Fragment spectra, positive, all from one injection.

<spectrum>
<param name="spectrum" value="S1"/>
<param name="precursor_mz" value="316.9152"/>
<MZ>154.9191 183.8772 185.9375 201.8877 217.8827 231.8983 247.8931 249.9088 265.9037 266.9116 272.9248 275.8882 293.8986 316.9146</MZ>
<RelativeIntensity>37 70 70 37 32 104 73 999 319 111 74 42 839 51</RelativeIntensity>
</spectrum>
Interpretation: Reads as inorganic or metal-containing ion. (p = 0.80). Observed at 450 s.

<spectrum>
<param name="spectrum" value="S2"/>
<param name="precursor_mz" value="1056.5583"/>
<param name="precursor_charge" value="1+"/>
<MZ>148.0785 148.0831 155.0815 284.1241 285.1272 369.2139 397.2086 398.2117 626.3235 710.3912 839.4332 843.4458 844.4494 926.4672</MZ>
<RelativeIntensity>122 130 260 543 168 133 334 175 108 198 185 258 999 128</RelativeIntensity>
<label>"" "" "C7H11N2O2+" "C12H18N3O5+" "" "" "" "C27H28NO2+" "" "" "" "" "" "C40H66N10O15+•"</label>
</spectrum>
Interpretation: Likely formula C46H77N11O17 ([M+H]+, ion C46H78N11O17+). This scan alone may not settle the call. (p = 0.77). Observed at 451 s.

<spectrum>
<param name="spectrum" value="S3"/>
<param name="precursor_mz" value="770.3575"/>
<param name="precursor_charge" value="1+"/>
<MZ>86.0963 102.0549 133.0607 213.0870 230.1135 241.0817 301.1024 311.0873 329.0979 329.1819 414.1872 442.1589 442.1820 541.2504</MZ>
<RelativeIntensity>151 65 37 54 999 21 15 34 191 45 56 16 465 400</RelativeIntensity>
<label>"C5H12N+" "C4H8NO2+" "" "C9H13N2O4+" "C9H16N3O4+" "" "" "" "C13H17N2O8+" "C14H25N4O5+" "" "" "" "C24H37N4O10+"</label>
</spectrum>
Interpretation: Likely formula C33H51N7O14 ([M+H]+, ion C33H52N7O14+). Likely class: Carboxylic acids and derivatives. (p = 0.77). Observed at 451 s.

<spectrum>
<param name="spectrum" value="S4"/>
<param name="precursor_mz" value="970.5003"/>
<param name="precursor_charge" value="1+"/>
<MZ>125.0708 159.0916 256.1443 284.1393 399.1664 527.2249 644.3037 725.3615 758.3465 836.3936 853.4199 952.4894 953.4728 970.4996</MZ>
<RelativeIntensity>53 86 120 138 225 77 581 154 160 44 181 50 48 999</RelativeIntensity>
<label>"C6H9N2O+" "C10H11N2+" "C15H18N3O+" "C16H18N3O2+" "" "" "" "" "C34H48N9O11+" "" "" "C45H66N11O12+ (loss of H2O)" "C45H65N10O13+ (loss of NH3)" "C45H68N11O13+ precursor"</label>
</spectrum>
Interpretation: Likely formula C45H67N11O13 ([M+H]+, ion C45H68N11O13+). (p = 0.81). Observed at 445 s.

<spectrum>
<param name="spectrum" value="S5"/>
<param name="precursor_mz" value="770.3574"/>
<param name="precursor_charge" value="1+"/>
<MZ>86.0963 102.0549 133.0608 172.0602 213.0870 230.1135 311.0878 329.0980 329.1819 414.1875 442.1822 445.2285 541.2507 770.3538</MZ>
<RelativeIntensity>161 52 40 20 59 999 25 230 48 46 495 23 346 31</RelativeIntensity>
<label>"C5H12N+" "C4H8NO2+" "C4H9N2O3+" "" "C9H13N2O4+" "C9H16N3O4+" "" "C13H17N2O8+" "C14H25N4O5+" "" "" "" "C24H37N4O10+" "C33H52N7O14+ precursor"</label>
</spectrum>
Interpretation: Likely formula C33H51N7O14 ([M+H]+, ion C33H52N7O14+). Likely class: Carboxylic acids and derivatives. (p = 0.77). Observed at 448 s.

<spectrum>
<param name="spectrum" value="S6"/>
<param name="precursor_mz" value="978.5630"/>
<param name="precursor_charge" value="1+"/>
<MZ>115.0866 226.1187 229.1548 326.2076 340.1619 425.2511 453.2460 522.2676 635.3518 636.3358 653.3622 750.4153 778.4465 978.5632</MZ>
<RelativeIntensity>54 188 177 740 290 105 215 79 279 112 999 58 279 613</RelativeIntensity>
<label>"C5H11N2O+" "C10H16N3O3+" "C11H21N2O3+" "" "" "" "" "" "" "" "" "" "" "C45H76N11O13+ precursor"</label>
</spectrum>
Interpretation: Likely formula C45H75N11O13 ([M+H]+, ion C45H76N11O13+). (p = 0.78). Observed at 452 s.

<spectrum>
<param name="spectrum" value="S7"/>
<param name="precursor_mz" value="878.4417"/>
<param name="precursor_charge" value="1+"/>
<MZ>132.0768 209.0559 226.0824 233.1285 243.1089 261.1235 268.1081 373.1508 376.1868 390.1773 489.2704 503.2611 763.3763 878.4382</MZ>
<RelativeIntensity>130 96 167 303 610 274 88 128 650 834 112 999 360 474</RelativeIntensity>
<label>"C4H10N3O2+" "" "" "C13H17N2O2+" "C9H15N4O4+" "C14H17N2O3+" "C15H14N3O2+" "" "" "" "" "C24H35N6O6+" "C38H51N8O9+" "C43H60N9O11+ precursor"</label>
</spectrum>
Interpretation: Likely formula C43H59N9O11 ([M+H]+, ion C43H60N9O11+). (p = 0.82). Observed at 449 s.

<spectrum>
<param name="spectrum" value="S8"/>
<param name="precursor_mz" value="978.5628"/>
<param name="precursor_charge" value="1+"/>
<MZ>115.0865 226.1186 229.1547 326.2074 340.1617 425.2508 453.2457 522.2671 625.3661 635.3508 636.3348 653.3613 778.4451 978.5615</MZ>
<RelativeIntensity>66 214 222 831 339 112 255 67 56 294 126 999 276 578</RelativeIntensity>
<label>"C5H11N2O+" "C10H16N3O3+" "C11H21N2O3+" "C16H28N3O4+" "" "" "" "" "" "" "" "" "C36H60N9O10+" "C45H76N11O13+ precursor"</label>
</spectrum>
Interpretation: Likely formula C45H75N11O13 ([M+H]+, ion C45H76N11O13+). (p = 0.78). Observed at 445 s.

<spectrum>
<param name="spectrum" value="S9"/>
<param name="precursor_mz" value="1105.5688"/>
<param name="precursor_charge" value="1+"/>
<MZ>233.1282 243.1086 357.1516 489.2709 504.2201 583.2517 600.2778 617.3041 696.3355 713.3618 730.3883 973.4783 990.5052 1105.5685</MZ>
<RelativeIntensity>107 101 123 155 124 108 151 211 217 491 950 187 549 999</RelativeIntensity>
<label>"C13H17N2O2+" "C9H15N4O4+" "C13H21N6O6+" "" "C22H30N7O7+" "" "" "" "" "" "" "" "" "C53H77N12O14+ precursor"</label>
</spectrum>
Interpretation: Likely formula C53H76N12O14 ([M+H]+, ion C53H77N12O14+). (p = 0.86). Observed at 455 s.

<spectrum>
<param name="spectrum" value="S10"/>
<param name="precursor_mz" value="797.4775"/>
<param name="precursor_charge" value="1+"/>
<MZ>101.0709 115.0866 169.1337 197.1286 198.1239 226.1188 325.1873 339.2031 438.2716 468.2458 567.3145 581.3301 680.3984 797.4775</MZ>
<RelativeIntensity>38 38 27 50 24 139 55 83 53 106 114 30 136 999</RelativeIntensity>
<label>"C4H9N2O+" "C5H11N2O+" "C9H17N2O+" "C10H17N2O2+" "C9H16N3O2+" "C10H16N3O3+" "" "" "C21H36N5O5+" "C21H34N5O7+" "" "" "" "C37H65N8O11+ precursor"</label>
</spectrum>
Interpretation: Likely formula C37H64N8O11 ([M+H]+, ion C37H65N8O11+). (p = 0.84). Observed at 449 s.

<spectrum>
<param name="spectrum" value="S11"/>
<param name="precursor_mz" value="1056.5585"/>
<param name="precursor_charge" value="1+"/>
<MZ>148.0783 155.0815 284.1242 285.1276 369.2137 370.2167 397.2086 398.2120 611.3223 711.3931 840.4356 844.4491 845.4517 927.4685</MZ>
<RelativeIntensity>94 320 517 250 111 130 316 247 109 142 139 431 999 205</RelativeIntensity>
<label>"" "C7H11N2O2+" "C12H18N3O5+" "" "" "C26H28NO+" "" "" "C23H51N2O16+" "" "" "" "" ""</label>
</spectrum>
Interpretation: Likely formula C46H77N11O17 ([M+H]+, ion C46H78N11O17+). This scan alone may not settle the call. (p = 0.77). Observed at 448 s.

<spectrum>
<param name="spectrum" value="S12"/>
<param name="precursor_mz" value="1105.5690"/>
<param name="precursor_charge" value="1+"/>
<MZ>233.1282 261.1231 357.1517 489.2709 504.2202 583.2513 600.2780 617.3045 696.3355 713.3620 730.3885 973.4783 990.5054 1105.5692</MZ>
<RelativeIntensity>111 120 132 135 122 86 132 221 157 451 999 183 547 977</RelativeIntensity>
<label>"C13H17N2O2+" "C14H17N2O3+" "C13H21N6O6+" "" "C22H30N7O7+" "" "" "" "" "" "" "" "" "C53H77N12O14+ precursor"</label>
</spectrum>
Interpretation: Likely formula C53H76N12O14 ([M+H]+, ion C53H77N12O14+). (p = 0.86). Observed at 458 s.

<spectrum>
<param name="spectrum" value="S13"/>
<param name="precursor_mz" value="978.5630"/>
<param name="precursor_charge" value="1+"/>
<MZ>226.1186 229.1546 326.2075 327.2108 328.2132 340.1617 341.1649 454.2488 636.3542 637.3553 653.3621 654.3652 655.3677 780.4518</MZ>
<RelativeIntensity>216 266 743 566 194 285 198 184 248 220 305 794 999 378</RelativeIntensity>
<label>"C10H16N3O3+" "C11H21N2O3+" "C16H28N3O4+" "C25H27+" "" "" "C23H21N2O+" "C29H32N3O2+" "" "" "" "" "C31H47N10O6+" ""</label>
</spectrum>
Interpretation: Likely formula C45H75N11O13 ([M+H]+, ion C45H76N11O13+). This scan alone may not settle the call. (p = 0.72). Observed at 449 s.

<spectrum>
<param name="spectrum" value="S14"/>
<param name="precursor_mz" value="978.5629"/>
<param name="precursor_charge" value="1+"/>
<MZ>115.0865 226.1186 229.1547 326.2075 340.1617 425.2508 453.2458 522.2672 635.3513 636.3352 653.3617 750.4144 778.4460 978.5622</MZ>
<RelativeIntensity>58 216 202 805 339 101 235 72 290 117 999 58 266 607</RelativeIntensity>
<label>"C5H11N2O+" "C10H16N3O3+" "C11H21N2O3+" "C16H28N3O4+" "" "" "" "" "C29H47N8O8+" "" "" "" "" "C45H76N11O13+ precursor"</label>
</spectrum>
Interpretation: Likely formula C45H75N11O13 ([M+H]+, ion C45H76N11O13+). (p = 0.78). Observed at 447 s.

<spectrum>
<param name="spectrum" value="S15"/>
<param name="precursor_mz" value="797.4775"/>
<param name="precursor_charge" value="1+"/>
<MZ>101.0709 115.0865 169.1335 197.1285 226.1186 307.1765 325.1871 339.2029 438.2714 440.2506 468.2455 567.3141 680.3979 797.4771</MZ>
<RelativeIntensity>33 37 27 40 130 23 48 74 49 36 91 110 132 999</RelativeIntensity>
<label>"C4H9N2O+" "C5H11N2O+" "C9H17N2O+" "C10H17N2O2+" "C10H16N3O3+" "C15H23N4O3+" "C15H25N4O4+" "" "C21H36N5O5+" "C20H34N5O6+" "C21H34N5O7+" "C26H43N6O8+" "C32H54N7O9+" "C37H65N8O11+ precursor"</label>
</spectrum>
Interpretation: Likely formula C37H64N8O11 ([M+H]+, ion C37H65N8O11+). (p = 0.84). Observed at 453 s.

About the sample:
Organism: Escherichia coli
Instrument: Orbitrap Fusion Lumos
Preparation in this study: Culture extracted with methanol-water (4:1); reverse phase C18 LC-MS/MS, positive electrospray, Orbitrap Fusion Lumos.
Run details: method: C18 reverse phase, positive ESI, Orbitrap Fusion Lumos; genotype: expressing Bifidobacterium bile salt hydrolase; material: bacterial culture; bile acid set: unconjugated (CD); treatment: cholic acid and deoxycholic acid; extract: methanol-water (4:1); strain: BL21(DE3)
Study: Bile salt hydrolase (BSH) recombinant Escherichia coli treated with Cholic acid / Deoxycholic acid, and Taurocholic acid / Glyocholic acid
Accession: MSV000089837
